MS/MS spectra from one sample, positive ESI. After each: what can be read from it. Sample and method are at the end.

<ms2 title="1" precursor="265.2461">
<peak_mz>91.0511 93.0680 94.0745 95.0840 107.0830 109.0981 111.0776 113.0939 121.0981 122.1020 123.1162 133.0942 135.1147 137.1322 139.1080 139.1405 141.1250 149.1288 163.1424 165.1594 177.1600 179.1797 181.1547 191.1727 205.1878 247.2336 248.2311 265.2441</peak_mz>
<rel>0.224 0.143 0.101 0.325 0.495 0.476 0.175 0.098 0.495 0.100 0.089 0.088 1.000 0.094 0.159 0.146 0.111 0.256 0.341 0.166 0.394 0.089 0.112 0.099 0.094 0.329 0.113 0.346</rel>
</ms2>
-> Small ions: 163.1424 C7H19N2O2+. It comes off at 620 s.

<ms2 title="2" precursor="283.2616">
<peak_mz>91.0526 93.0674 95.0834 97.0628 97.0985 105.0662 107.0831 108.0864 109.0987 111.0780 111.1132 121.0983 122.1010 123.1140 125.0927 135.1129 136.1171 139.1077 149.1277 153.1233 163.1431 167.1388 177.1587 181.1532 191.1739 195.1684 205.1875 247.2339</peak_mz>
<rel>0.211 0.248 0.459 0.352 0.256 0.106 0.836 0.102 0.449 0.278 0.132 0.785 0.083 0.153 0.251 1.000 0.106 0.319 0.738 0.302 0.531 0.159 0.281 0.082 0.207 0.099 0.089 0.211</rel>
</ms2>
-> Tentative composition C18H35O2+. A better scan would help confirm this. Some main peaks are unassigned, so the spectrum may be mixed. It comes off at 622 s.

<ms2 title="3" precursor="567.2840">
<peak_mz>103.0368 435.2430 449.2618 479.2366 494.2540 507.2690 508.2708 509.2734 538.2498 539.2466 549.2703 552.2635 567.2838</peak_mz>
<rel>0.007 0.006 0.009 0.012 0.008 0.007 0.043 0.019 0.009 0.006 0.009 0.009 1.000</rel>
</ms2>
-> Mass differences fit H2O to 549.2703, C5H8O4 to 435.2430. It comes off at 630 s.

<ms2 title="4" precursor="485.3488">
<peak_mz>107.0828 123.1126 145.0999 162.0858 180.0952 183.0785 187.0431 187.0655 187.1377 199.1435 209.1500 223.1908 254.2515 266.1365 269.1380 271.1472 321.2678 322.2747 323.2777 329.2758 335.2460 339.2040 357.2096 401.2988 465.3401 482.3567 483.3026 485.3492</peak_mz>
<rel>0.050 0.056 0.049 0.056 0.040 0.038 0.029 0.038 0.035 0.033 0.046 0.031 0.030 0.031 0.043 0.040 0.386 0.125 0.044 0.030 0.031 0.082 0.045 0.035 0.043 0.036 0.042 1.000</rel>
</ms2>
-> Mass differences fit HF to 465.3401. It comes off at 631 s.

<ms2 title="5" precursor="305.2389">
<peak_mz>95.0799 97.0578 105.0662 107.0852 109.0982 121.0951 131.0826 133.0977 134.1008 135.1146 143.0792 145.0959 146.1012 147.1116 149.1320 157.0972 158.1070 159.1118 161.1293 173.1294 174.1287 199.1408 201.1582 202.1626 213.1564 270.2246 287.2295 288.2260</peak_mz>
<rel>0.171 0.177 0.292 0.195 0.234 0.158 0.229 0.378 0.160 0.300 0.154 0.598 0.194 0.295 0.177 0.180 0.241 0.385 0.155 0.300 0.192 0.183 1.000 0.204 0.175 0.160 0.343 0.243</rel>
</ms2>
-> Mass differences fit H2O to 287.2295. It comes off at 638 s.

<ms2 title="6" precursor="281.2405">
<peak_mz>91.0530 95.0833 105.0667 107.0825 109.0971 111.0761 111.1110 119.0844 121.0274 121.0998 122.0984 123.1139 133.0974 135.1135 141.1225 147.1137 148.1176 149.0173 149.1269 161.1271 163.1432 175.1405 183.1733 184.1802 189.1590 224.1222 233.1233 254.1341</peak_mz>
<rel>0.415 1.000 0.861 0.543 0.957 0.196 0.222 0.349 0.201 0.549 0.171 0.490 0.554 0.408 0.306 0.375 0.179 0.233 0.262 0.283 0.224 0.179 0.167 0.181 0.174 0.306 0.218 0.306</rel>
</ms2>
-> Small ions: 149.1269 C6H17N2O2+. It comes off at 641 s.

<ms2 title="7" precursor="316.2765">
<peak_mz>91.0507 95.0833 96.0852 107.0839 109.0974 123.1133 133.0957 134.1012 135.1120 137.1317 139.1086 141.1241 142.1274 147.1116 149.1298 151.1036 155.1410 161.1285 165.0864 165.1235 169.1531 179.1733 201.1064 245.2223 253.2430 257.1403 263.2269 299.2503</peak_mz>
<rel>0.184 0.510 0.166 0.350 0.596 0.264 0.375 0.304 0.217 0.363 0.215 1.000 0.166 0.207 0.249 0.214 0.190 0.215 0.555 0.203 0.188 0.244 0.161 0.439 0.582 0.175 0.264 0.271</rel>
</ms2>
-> Mass differences fit NH3 to 299.2503. It comes off at 647 s.

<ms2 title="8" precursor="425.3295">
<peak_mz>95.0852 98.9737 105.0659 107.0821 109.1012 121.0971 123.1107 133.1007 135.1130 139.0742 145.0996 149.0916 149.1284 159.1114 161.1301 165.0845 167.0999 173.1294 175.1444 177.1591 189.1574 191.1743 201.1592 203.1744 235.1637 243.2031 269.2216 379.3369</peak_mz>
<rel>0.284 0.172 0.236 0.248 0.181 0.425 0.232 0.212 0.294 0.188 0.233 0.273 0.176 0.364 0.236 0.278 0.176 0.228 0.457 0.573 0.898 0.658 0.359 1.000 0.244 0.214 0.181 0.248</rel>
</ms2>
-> Small ions: 133.1007 C10H13+, 109.1012 C8H13+, 95.0852 C7H11+. It comes off at 656 s.

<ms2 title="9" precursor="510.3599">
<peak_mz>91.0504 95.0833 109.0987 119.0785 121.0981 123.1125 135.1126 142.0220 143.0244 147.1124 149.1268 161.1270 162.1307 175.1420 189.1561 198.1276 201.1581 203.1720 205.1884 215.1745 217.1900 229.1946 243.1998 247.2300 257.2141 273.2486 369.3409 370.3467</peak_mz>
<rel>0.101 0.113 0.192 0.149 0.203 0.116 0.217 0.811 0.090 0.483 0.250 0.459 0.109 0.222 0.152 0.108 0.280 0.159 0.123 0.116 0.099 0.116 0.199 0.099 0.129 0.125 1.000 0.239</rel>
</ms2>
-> Mass differences fit C2H8NO4P to 369.3409. Small ions: 149.1268 C6H17N2O2+. It comes off at 662 s.

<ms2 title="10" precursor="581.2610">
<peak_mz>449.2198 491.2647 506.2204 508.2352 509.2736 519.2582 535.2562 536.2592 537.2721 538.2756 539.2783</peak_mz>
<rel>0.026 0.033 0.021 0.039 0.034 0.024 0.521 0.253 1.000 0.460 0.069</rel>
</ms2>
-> Mass differences fit CO2 to 537.2721, CH2O2 to 535.2562. It comes off at 666 s.

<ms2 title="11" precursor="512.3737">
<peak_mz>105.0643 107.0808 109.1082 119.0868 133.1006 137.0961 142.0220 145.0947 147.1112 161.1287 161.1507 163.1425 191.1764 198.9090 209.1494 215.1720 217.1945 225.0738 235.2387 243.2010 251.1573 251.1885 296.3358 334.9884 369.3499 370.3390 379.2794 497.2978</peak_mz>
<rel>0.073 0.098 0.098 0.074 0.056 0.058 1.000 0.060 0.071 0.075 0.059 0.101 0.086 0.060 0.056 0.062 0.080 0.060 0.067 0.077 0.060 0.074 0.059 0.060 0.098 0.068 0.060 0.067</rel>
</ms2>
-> Small ions: 163.1425 C7H19N2O2+, 147.1112 C6H15N2O2+, 133.1006 C10H13+, 105.0643 C3H9N2O2+. It comes off at 681 s.

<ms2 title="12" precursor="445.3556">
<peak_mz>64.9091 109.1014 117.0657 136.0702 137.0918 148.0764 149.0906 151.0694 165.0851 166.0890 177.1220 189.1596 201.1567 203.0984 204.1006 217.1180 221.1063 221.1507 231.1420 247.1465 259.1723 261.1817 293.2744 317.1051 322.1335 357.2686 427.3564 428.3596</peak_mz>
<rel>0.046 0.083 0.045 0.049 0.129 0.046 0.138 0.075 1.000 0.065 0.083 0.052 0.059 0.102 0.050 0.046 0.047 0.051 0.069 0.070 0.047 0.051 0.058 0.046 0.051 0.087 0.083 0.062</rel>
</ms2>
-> Small ions: 149.0906 C5H13N2O3+, 109.1014 C8H13+. It comes off at 681 s.

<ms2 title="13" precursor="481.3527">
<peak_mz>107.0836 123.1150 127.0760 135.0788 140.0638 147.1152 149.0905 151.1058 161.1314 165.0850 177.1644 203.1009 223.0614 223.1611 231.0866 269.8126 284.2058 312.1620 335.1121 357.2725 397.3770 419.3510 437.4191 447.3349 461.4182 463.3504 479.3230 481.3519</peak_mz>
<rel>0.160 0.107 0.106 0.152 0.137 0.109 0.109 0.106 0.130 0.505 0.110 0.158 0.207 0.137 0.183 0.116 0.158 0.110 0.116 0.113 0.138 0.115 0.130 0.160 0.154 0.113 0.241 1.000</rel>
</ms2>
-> Small ions: 149.0905 C5H13N2O3+, 127.0760 C7H11O2+. It comes off at 682 s.

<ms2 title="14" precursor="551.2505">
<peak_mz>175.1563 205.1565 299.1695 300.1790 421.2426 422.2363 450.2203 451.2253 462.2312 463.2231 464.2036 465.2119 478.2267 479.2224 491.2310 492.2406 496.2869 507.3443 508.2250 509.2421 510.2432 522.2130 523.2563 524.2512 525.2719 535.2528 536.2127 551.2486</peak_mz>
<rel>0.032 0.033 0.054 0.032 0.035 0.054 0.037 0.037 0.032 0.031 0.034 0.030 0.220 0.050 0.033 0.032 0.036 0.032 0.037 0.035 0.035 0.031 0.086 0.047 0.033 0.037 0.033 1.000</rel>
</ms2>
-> Mass differences fit CO to 523.2563, C2H2O to 509.2421, C2H4O2 to 491.2310. It comes off at 686 s.

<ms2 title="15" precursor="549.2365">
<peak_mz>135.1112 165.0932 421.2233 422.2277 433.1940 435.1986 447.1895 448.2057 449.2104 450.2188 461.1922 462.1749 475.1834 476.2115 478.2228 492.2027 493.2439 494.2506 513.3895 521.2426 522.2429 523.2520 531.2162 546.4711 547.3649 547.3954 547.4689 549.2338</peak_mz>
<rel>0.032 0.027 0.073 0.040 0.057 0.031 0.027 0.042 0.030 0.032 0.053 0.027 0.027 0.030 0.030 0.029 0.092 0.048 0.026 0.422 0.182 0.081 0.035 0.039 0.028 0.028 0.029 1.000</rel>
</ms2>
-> Mass differences fit CO to 521.2426. Small ions: 135.1112 C5H15N2O2+. It comes off at 694 s.

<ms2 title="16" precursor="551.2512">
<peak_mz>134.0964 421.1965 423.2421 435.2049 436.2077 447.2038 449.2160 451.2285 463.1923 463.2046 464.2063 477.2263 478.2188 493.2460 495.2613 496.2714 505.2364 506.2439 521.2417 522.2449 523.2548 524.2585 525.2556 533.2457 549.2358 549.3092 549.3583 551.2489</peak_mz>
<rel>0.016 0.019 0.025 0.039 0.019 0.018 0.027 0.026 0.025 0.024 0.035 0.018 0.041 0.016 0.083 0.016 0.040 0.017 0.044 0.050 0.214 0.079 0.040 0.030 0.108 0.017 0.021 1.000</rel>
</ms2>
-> Mass differences fit CO to 523.2548, CH2O to 521.2417. Small ions: 134.0964 C9H12N+. It comes off at 697 s.

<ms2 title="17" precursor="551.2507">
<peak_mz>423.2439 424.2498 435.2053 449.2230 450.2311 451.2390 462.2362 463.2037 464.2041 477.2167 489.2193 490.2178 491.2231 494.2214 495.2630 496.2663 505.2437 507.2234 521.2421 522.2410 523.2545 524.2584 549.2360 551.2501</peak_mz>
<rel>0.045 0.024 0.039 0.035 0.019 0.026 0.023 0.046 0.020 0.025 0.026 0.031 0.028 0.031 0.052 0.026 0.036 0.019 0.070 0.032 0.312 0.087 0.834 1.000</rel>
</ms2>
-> Mass differences fit CO to 523.2545. Candidate ion formulas, none certain: C34H35N2O5+ (score 0.16, explains 87%). It comes off at 705 s.

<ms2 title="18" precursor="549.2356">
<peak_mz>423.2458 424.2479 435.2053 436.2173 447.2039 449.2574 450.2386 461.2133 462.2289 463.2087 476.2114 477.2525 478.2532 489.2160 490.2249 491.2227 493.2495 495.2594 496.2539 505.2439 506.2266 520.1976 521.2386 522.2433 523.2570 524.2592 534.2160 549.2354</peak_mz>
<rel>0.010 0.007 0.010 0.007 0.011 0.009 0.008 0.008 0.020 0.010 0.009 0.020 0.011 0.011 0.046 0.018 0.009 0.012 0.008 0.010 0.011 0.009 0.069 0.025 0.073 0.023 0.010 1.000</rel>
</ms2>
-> Mass differences fit CO to 521.2386, HNCO to 506.2266, CO2 to 505.2439, C2H4O2 to 489.2160. It comes off at 706 s.

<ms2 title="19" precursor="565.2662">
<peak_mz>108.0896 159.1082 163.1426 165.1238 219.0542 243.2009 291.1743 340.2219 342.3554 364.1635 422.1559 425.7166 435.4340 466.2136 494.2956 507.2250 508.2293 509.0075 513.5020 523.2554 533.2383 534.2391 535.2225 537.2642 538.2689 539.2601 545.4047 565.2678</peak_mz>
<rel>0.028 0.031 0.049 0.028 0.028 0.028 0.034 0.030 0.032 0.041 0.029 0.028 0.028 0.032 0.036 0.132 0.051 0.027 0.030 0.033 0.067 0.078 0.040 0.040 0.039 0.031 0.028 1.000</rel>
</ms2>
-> Mass differences fit CH4O to 533.2383, C2H2O to 523.2554. Small ions: 163.1426 C7H19N2O2+. It comes off at 710 s.

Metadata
Organisms in the study include: Homo sapiens, Rattus norvegicus
MS platform: maXis
Preparation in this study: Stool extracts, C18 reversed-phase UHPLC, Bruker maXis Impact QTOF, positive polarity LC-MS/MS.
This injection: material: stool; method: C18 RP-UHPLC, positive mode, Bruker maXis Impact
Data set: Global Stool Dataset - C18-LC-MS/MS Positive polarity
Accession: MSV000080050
